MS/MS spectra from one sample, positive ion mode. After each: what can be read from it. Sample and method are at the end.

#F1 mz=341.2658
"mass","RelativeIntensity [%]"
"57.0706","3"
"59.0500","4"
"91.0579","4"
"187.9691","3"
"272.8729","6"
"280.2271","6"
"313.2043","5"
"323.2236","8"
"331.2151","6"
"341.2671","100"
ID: Formula: undetermined. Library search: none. It comes off at 2427 s.

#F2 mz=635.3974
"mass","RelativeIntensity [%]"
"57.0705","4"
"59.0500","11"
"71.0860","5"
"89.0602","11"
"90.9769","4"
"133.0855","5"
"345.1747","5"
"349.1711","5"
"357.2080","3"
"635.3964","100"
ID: Low-mass fragments fit 89.0602 C4H9O2+, 71.0860 C5H11+, 57.0705 C4H9+. Formula: undetermined. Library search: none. It comes off at 2436 s.

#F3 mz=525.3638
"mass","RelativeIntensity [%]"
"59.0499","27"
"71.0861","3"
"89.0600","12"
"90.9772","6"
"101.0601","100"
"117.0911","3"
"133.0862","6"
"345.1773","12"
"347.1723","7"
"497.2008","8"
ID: C26H53O10+; most likely C26H52O10 as [M+H]+. No structure assigned. (p = 0.88). It comes off at 2442 s.
Possible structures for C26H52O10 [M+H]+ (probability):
  CC(=O)OCC(C)OCC(C)OCC(C)OCC(C)OCC(C)OCC(C)OCC(C)OCC(C)O (in silico) 0.07
  CC(=O)OC(C)COC(C)COC(C)COC(C)COC(C)COC(C)COC(C)COC(C)CO (in silico) 0.05
  CC(=O)OCCCOCCCOCCCOCCCOCCCOCCCOCCCOCCCO 0.04
  not listed 0.84

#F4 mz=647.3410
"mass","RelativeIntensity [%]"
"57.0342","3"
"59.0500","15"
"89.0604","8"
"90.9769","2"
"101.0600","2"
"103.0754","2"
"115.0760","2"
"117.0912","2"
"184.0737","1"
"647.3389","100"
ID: Low-mass fragments fit 115.0760 C6H11O2+, 103.0754 C5H11O2+, 101.0600 C5H9O2+, 89.0604 C4H9O2+, 57.0342 C3H5O+. Formula: undetermined. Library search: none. It comes off at 2455 s.

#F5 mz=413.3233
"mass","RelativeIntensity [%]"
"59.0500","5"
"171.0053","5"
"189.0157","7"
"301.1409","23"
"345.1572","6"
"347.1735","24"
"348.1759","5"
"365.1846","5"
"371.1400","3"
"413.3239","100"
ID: Formula: undetermined. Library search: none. It comes off at 2476 s.

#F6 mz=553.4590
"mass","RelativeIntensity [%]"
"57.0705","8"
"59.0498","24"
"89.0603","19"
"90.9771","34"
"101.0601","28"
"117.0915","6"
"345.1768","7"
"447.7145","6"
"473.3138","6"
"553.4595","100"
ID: Low-mass fragments fit 117.0915 C6H13O2+, 101.0601 C5H9O2+, 89.0603 C4H9O2+, 59.0498 C3H7O+, 57.0705 C4H9+. Formula: undetermined. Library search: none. It comes off at 2477 s.

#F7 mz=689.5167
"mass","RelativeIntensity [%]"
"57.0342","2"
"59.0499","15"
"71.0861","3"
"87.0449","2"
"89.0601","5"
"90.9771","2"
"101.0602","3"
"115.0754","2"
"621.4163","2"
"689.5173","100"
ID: Low-mass fragments fit 115.0754 C6H11O2+, 101.0602 C5H9O2+, 89.0601 C4H9O2+, 71.0861 C5H11+. Formula: undetermined. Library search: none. It comes off at 2510 s.

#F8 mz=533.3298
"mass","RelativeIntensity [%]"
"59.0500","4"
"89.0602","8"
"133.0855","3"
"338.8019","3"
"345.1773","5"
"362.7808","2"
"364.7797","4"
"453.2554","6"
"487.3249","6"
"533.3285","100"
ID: Low-mass fragments fit 89.0602 C4H9O2+. Formula: undetermined. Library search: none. It comes off at 2512 s.

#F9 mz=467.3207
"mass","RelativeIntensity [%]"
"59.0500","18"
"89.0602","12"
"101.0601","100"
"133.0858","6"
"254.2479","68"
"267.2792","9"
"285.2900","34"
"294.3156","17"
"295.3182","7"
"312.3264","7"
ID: C23H47O9+; most likely C23H46O9 as [M+H]+. No structure assigned. (p = 0.82). It comes off at 2516 s.
Possible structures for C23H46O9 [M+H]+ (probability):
  CC(=O)OC(C)COC(C)COC(C)COC(C)COC(C)COC(C)COC(C)CO (in silico) 0.07
  CC(=O)OCC(C)OCC(C)OCC(C)OCC(C)OCC(C)OCC(C)OCC(C)O (in silico) 0.03
  not listed 0.90

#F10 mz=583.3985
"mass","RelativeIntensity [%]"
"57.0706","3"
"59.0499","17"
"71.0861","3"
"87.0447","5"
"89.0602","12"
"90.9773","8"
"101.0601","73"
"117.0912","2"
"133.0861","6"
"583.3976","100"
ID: Low-mass fragments fit 133.0861 C6H13O3+, 101.0601 C5H9O2+, 89.0602 C4H9O2+, 87.0447 C4H7O2+. Ranked ion formulas (unconfirmed): C36H55O6+, score 0.52. The first would be C36H54O6 as [M+H]+. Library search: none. It comes off at 2520 s.

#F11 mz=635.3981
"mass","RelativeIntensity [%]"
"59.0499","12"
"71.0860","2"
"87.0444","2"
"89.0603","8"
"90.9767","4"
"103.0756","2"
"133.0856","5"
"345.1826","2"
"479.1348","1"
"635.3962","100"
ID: Low-mass fragments fit 103.0756 C5H11O2+, 89.0603 C4H9O2+, 87.0444 C4H7O2+, 71.0860 C5H11+. Formula: undetermined. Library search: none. It comes off at 2520 s.

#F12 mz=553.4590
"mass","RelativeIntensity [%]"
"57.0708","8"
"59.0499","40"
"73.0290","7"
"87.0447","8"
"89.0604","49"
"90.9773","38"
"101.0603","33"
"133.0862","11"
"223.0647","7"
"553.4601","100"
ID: Low-mass fragments fit 133.0862 C6H13O3+, 101.0603 C5H9O2+, 89.0604 C4H9O2+, 87.0447 C4H7O2+, 73.0290 C3H5O2+. Formula: undetermined. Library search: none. It comes off at 2524 s.

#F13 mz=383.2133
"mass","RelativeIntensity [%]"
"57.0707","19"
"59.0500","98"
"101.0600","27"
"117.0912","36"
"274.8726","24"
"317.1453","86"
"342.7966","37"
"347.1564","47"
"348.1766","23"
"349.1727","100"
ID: Losses from the precursor: H2O + NH3 to 348.1766. Low-mass fragments fit 117.0912 C6H13O2+, 101.0600 C5H9O2+. Formula: undetermined. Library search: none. It comes off at 2529 s.

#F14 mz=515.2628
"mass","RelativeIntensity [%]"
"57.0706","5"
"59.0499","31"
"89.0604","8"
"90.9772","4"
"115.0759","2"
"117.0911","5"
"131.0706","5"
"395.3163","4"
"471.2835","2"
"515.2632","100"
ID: Low-mass fragments fit 131.0706 C6H11O3+, 117.0911 C6H13O2+, 115.0759 C6H11O2+, 89.0604 C4H9O2+. Formula: undetermined. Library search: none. It comes off at 2529 s.

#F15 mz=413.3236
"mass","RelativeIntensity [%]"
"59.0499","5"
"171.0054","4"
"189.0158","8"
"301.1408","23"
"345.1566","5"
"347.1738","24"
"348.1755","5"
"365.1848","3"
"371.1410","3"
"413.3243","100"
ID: Formula: undetermined. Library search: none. It comes off at 2531 s.

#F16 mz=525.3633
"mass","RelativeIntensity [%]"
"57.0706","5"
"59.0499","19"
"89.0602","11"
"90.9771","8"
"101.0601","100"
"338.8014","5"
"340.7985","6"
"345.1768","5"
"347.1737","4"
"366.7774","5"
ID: C26H53O10+; most likely C26H52O10 as [M+H]+. No structure assigned. (p = 0.90). It comes off at 2533 s.
Possible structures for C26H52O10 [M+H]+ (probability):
  CC(=O)OCC(C)OCC(C)OCC(C)OCC(C)OCC(C)OCC(C)OCC(C)OCC(C)O (in silico) 0.07
  CC(=O)OC(C)COC(C)COC(C)COC(C)COC(C)COC(C)COC(C)COC(C)CO (in silico) 0.05
  CC(=O)OCCCOCCCOCCCOCCCOCCCOCCCOCCCOCCCO 0.04
  not listed 0.84

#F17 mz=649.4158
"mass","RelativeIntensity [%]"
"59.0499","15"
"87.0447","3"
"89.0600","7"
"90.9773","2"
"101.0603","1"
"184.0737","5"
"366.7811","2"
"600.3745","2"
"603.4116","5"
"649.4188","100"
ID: Losses from the precursor: CH2O2 to 603.4116. Low-mass fragments fit 101.0603 C5H9O2+, 89.0600 C4H9O2+, 87.0447 C4H7O2+. Formula: undetermined. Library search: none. It comes off at 2547 s.

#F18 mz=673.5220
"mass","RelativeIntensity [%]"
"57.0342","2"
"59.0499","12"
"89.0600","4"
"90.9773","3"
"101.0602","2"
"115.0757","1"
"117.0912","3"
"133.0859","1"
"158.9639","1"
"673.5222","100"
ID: Ion formula probably C36H74NaO9+. (p = 0.52). It comes off at 2551 s.

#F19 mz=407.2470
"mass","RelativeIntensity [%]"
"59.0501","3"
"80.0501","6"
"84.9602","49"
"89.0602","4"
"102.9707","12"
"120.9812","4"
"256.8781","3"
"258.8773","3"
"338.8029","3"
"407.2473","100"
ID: Low-mass fragments fit 89.0602 C4H9O2+, 80.0501 C5H6N+. Formula: undetermined. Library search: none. It comes off at 2558 s.

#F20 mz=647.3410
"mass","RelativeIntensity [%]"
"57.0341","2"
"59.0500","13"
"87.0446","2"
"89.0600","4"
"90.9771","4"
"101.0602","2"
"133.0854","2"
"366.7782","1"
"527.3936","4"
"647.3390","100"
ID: Low-mass fragments fit 101.0602 C5H9O2+, 89.0600 C4H9O2+, 87.0446 C4H7O2+, 57.0341 C3H5O+. Formula: undetermined. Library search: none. It comes off at 2565 s.

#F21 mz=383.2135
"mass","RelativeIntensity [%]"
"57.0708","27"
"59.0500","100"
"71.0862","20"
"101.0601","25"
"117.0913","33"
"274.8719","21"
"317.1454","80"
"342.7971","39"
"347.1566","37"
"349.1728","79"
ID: Low-mass fragments fit 117.0913 C6H13O2+, 101.0601 C5H9O2+, 71.0862 C5H11+. Formula: undetermined. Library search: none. It comes off at 2567 s.

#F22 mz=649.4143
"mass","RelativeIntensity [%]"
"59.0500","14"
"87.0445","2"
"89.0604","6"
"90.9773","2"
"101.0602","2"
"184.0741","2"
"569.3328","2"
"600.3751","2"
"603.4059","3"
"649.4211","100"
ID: Low-mass fragments fit 101.0602 C5H9O2+, 89.0604 C4H9O2+, 87.0445 C4H7O2+. Formula: undetermined. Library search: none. It comes off at 2580 s.

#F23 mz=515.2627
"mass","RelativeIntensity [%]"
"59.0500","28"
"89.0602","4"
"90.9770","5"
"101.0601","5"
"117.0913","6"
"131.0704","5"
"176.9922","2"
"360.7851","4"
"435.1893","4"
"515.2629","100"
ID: Low-mass fragments fit 131.0704 C6H11O3+, 117.0913 C6H13O2+, 101.0601 C5H9O2+, 89.0602 C4H9O2+. Formula: undetermined. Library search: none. It comes off at 2596 s.

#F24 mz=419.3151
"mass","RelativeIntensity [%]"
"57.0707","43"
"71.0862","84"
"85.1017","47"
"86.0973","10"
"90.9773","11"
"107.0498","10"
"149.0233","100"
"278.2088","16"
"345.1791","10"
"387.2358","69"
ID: C26H43O4+; most likely C26H42O4 as [M+H]+. No structure assigned. (p = 0.73). It comes off at 2615 s.
Possible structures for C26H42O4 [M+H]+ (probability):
  Maxacalcitol, C=C1C(=CC=C2CCCC3(C)C2CCC3C(C)OCCC(C)(C)O)CC(O)CC1O 0.08
  Diisononyl phthalate, CC(C)CCCCCCOC(=O)c1ccccc1C(=O)OCCCCCCC(C)C 0.06
  not listed 0.86

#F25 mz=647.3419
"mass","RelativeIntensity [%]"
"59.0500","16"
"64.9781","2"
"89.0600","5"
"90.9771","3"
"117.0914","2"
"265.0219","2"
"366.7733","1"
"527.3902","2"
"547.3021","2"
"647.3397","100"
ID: Low-mass fragments fit 117.0914 C6H13O2+, 89.0600 C4H9O2+. Formula: undetermined. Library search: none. It comes off at 2618 s.

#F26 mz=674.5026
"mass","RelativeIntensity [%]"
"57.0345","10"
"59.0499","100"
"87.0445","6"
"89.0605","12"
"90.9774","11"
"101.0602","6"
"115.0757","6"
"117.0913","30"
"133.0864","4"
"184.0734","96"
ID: Low-mass fragments fit 117.0913 C6H13O2+, 115.0757 C6H11O2+, 101.0602 C5H9O2+, 89.0605 C4H9O2+, 87.0445 C4H7O2+. Formula: undetermined. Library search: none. It comes off at 2631 s.

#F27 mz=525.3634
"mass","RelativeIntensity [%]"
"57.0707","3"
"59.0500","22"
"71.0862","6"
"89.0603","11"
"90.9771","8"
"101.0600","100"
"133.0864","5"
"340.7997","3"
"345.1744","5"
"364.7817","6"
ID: C26H53O10+; most likely C26H52O10 as [M+H]+. No structure assigned. (p = 0.89). It comes off at 2636 s.
Possible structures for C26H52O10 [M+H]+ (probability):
  CC(=O)OCC(C)OCC(C)OCC(C)OCC(C)OCC(C)OCC(C)OCC(C)OCC(C)O (in silico) 0.07
  CC(=O)OC(C)COC(C)COC(C)COC(C)COC(C)COC(C)COC(C)COC(C)CO (in silico) 0.05
  CC(=O)OCCCOCCCOCCCOCCCOCCCOCCCOCCCOCCCO 0.04
  not listed 0.84

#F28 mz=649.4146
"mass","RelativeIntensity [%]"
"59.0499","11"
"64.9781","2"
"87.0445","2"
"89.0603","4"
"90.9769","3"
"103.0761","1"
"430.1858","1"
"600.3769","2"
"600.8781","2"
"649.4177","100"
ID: Low-mass fragments fit 103.0761 C5H11O2+, 89.0603 C4H9O2+, 87.0445 C4H7O2+. Formula: undetermined. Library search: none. It comes off at 2637 s.

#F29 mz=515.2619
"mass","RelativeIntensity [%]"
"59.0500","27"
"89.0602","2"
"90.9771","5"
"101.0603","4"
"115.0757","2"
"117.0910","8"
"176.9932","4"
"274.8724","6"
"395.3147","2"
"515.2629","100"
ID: Low-mass fragments fit 117.0910 C6H13O2+, 115.0757 C6H11O2+, 101.0603 C5H9O2+, 89.0602 C4H9O2+. Formula: undetermined. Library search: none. It comes off at 2642 s.

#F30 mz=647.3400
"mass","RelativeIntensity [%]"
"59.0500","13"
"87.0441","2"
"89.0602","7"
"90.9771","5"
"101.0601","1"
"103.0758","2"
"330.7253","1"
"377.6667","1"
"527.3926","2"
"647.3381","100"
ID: Low-mass fragments fit 103.0758 C5H11O2+, 101.0601 C5H9O2+, 89.0602 C4H9O2+, 87.0441 C4H7O2+. Formula: undetermined. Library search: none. It comes off at 2665 s.

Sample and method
Sample origin: Bathymodiolus gladius
Mass spectrometer: Q Exactive
Study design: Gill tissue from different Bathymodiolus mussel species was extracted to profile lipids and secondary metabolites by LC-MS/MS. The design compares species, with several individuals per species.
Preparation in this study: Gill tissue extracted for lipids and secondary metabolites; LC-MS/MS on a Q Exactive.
Run details: material: gill tissue
Title: Bathymodiolus comp
